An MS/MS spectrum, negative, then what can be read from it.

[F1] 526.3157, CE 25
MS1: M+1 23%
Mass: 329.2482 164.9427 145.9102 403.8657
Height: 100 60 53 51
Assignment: Best ion formula, uncertain: C24H49NO9P-. This scan alone may not settle the call. Some main peaks are unassigned, so the spectrum may be mixed. tR 1.6 min.

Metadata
Mass spectrometer: Thermo Q Exactive Orbitrap
Preparation in this study: Cell pellets extracted with methanol-chloroform, organic phase dried and reconstituted in 50% isopropanol/acetonitrile; reversed-phase C18 UPLC (CSH), Q Exactive Orbitrap, DDA, positive and negative modes.
Study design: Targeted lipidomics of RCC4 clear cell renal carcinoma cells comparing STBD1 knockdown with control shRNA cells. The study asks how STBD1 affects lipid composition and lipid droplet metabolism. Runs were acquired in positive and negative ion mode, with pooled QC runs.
Method: negative ion mode
Run type: pooled QC
Sample metadata: sample source: Renal cancer cells (RCC4) Factor Value[Ion; chromatography: Reversed phase; ACQUITY UPLC CSH C18 (150 x 2.1mm,1.7um)
Project: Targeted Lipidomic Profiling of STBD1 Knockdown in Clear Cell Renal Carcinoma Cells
